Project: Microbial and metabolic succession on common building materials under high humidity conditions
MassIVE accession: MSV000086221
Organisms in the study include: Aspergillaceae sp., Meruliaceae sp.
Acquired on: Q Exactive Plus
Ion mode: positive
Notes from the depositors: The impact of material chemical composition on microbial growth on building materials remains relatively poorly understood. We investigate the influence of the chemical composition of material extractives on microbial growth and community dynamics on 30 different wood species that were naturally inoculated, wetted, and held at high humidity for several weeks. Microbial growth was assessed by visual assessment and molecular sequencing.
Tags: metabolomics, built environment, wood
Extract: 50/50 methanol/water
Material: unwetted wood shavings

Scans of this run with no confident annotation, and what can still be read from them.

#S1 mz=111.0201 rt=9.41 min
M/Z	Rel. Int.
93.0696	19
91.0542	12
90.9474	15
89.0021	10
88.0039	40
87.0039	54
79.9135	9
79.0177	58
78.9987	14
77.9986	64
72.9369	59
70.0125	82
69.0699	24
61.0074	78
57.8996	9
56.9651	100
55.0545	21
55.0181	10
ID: Low-mass fragments fit 55.0181 C3H3O+.

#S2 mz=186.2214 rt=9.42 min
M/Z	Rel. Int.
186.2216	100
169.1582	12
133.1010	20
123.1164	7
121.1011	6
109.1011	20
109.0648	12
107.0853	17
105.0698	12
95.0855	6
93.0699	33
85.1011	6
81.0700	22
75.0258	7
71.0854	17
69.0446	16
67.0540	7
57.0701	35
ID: Ion formula C12H28N+; adduct and structure open.

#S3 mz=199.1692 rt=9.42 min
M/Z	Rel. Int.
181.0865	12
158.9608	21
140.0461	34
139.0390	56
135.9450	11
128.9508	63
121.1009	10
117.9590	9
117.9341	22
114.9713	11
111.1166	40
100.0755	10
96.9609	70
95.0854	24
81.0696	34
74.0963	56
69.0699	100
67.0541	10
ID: Likely formula C12H22O2 ([M+H]+, ion C12H23O2+). Some main peaks are unassigned, so the spectrum may be mixed.

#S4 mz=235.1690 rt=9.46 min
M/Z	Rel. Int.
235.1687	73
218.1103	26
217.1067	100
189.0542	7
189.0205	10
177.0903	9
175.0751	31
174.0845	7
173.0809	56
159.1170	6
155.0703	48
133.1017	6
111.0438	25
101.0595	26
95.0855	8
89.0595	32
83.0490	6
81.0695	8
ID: Likely formula C15H22O2 ([M+H]+, ion C15H23O2+). Some main peaks are unassigned, so the spectrum may be mixed.

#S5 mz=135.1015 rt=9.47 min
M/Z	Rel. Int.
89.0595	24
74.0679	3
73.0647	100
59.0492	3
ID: [M+H]+ of C6H14O3, probably 2-(2-Ethoxyethoxy)ethanol, CCOCCOCCO. Class: Organooxygen compounds.
Annotated peaks: 89.0595: C4H9O2+ | 73.0647: C4H9O+ from *CCOCC
Chance of each structure for C6H14O3 [M+H]+: 2-(2-Ethoxyethoxy)ethanol, CCOCCOCCO, p=0.80 | not listed, p=0.20

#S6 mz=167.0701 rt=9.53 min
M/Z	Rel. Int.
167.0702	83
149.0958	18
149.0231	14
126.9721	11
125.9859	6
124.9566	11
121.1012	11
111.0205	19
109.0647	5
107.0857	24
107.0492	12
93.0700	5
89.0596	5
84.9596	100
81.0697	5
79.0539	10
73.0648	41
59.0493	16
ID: Likely formula C9H10O3 ([M+H]+, ion C9H11O3+).

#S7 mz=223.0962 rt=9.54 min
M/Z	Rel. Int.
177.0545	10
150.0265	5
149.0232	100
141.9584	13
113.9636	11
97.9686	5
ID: [M+H]+ of C12H14O4; best candidate, uncertain: Diethyl phthalate, CCOC(=O)c1ccccc1C(=O)OCC.
Annotated peaks: 177.0545: C10H9O3+ | 149.0232: C8H5O3+
Chance of each structure for C12H14O4 [M+H]+: Diethyl phthalate, CCOC(=O)c1ccccc1C(=O)OCC, p=0.63 | not listed, p=0.37

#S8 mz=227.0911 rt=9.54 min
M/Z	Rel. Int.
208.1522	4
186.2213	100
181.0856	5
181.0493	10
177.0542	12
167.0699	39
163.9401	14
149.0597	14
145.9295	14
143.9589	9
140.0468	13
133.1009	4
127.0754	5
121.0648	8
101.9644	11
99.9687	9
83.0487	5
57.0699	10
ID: Likely formula C11H14O5 ([M+H]+, ion C11H15O5+). Some main peaks are unassigned, so the spectrum may be mixed.

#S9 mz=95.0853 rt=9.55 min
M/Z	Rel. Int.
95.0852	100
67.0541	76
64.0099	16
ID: Ion formula C7H11+; adduct and structure open. This scan alone may not settle the call.
Annotated peaks: 95.0852: precursor | 67.0541: C5H7+

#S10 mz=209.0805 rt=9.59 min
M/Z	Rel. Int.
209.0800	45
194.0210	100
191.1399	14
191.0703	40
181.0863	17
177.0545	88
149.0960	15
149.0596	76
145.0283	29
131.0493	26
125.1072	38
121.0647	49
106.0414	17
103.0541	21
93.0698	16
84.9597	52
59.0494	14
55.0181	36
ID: Likely formula C11H12O4 ([M+H]+, ion C11H13O4+).
Annotated peaks: 209.0800: precursor | 191.0703: C11H11O3+ | 181.0863: C10H13O3+ | 177.0545: C10H9O3+ | 149.0596: C9H9O2+ | 145.0283: C9H5O2+ | 131.0493: C9H7O+ | 121.0647: C8H9O+ | 106.0414: C7H6O+• | 103.0541: C8H7+ | 93.0698: C7H9+ | 59.0494: C3H7O+ | 55.0181: C3H3O+
Chance of each structure for C11H12O4 [M+H]+: Sinapaldehyde, COc1cc(C=CC=O)cc(OC)c1O, p=0.34 | COC(=O)C1=CC2OC1(C)C1(CC1)C2=O, p=0.06 | not listed, p=0.60

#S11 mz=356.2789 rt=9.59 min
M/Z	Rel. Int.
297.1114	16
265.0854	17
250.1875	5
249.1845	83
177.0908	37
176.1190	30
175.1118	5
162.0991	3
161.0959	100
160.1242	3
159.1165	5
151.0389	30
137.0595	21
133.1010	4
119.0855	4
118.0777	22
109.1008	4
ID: [M+NH4]+ of C20H34O4; best candidate, uncertain: 1,4-bis(2-tert-butylperoxypropan-2-yl)benzene, CC(C)(C)OOC(C)(C)c1ccc(C(C)(C)OOC(C)(C)C)cc1.
Annotated peaks: 177.0908: C11H13O2+ | 176.1190: C12H16O+• | 175.1118: C12H15O+ | 161.0959: C11H13O+ | 159.1165: C12H15+ | 151.0389: C8H7O3+ | 137.0595: C8H9O2+ | 133.1010: C10H13+ | 119.0855: C9H11+ | 118.0777: C9H10+•
Chance of each structure for C20H34O4 [M+NH4]+: 1,4-bis(2-tert-butylperoxypropan-2-yl)benzene, CC(C)(C)OOC(C)(C)c1ccc(C(C)(C)OOC(C)(C)C)cc1, p=0.55 | not listed, p=0.45

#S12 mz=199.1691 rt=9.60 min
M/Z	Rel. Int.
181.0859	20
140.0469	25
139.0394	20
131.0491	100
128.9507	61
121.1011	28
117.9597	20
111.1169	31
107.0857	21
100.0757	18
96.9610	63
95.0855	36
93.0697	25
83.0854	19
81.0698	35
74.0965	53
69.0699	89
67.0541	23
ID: Likely formula C12H22O2 ([M+H]+, ion C12H23O2+). Some main peaks are unassigned, so the spectrum may be mixed.

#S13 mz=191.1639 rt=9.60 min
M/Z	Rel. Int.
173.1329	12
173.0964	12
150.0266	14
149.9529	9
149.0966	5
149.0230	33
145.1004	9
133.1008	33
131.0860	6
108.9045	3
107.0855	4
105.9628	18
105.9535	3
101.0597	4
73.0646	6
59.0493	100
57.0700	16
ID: Likely formula C10H22O3 ([M+H]+, ion C10H23O3+). Some main peaks are unassigned, so the spectrum may be mixed.

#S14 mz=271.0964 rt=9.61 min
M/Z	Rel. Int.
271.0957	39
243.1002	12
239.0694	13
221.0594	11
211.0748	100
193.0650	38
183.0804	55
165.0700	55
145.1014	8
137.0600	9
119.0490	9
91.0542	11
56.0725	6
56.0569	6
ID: Tentatively COc1cc(C=Cc2ccc(O)c(C=O)c2)ccc1O or a related isomer (C16H14O4, [M+H]+).
Annotated peaks: 271.0957: precursor | 243.1002: C15H15O3+ | 239.0694: C15H11O3+ | 221.0594: C15H9O2+ | 211.0748: C14H11O2+ | 193.0650: C14H9O+ | 183.0804: C13H11O+ | 165.0700: C13H9+ | 137.0600: C8H9O2+ | 119.0490: C8H7O+ | 91.0542: C7H7+
Chance of each structure for C16H14O4 [M+H]+: COc1cc(C=Cc2ccc(O)c(C=O)c2)ccc1O, p=0.34 | COc1cc(C=Cc2ccc(O)cc2)cc(C=O)c1O (in silico), p=0.03 | not listed, p=0.63

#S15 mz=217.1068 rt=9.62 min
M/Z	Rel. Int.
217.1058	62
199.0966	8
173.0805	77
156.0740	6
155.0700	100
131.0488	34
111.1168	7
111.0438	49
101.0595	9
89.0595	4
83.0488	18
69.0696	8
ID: [M+H]+ of C10H16O5; best candidate, uncertain: Lactone G (AA-DEG), O=C1CCCCC(=O)OCCOCCO1.
Annotated peaks: 217.1058: precursor | 199.0966: C10H15O4+ | 173.0805: C8H13O4+ | 155.0700: C8H11O3+ | 131.0488: C9H7O+ | 111.1168: C8H15+ | 111.0438: C6H7O2+ | 101.0595: C5H9O2+ | 83.0488: C5H7O+ | 69.0696: C5H9+
Chance of each structure for C10H16O5 [M+H]+: Lactone G (AA-DEG), O=C1CCCCC(=O)OCCOCCO1, p=0.61 | not listed, p=0.39

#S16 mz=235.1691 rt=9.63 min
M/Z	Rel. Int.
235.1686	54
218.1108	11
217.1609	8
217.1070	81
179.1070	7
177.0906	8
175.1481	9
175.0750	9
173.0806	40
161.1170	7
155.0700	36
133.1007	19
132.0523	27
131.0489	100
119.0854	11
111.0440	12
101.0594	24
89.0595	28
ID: Ion formula probably C15H23O2+. Some main peaks are unassigned, so the spectrum may be mixed.

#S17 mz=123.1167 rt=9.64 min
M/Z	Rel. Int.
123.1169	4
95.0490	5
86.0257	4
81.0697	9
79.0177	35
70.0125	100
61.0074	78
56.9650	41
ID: Ion formula probably C9H15+. This spectrum alone may not be enough to confirm it. Some main peaks are unassigned, so the spectrum may be mixed.

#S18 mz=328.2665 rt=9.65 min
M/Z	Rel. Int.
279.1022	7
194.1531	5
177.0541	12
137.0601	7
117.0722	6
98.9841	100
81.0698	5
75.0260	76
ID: Low-mass fragments fit 81.0698 C6H9+.

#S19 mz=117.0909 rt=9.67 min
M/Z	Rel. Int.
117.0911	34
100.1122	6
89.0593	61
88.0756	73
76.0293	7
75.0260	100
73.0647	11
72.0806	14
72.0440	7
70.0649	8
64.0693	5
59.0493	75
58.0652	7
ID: Ion formula probably C6H13O2+.

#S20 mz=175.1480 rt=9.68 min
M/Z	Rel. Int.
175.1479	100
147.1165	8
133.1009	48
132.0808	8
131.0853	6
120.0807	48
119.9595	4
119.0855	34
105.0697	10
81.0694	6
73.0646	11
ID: Neutral losses: C2H4 to 147.1165, C3H6 to 133.1009, C4H8 to 119.0855. Low-mass fragments fit 147.1165 C11H15+, 133.1009 C10H13+, 131.0853 C10H11+, 119.0855 C9H11+, 105.0697 C8H9+, 81.0694 C6H9+.

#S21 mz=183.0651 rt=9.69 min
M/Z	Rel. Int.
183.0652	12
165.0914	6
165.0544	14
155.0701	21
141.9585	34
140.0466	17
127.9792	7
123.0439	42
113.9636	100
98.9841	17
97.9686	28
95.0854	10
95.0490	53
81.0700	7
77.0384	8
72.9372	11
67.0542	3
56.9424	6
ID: Likely formula C9H10O4 ([M+H]+, ion C9H11O4+). Some main peaks are unassigned, so the spectrum may be mixed.

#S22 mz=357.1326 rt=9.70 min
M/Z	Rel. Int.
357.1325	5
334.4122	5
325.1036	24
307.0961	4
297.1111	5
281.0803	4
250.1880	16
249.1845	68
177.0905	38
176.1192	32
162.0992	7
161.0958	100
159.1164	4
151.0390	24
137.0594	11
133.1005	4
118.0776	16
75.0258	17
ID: Ion formula probably C20H21O6+.
Annotated peaks: 357.1325: precursor | 297.1111: C18H17O4+ | 177.0905: C11H13O2+ | 176.1192: C12H16O+• | 161.0958: C11H13O+ | 151.0390: C8H7O3+ | 137.0594: C8H9O2+ | 133.1005: C10H13+ | 118.0776: C9H10+•
Chance of each structure for C20H20O6 [M+H]+: Conidendrin, COc1cc(C2c3cc(O)c(OC)cc3CC3C(=O)OCC32)ccc1O, p=0.12 | Pluviatilol, COc1cc(C2OCC3C(c4ccc5c(c4)OCO5)OCC23)ccc1O, p=0.06 | not listed, p=0.82

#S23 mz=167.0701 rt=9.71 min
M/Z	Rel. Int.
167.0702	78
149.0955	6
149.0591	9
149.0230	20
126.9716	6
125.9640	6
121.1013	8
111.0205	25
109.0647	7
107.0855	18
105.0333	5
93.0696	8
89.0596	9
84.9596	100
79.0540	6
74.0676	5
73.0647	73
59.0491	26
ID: Likely formula C9H10O3 ([M+H]+, ion C9H11O3+).

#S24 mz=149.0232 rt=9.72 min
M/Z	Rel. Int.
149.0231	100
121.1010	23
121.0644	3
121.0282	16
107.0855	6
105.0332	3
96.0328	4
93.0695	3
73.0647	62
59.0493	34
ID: Ion formula probably C8H5O3+. May be an in-source fragment.

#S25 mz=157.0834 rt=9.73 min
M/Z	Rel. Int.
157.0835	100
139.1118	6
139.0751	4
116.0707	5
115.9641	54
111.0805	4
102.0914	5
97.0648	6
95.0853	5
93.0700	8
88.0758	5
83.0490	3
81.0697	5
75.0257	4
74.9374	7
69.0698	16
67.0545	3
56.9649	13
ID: Ion formula probably C6H14NaO3+. Another ion of the same compound would help confirm this.
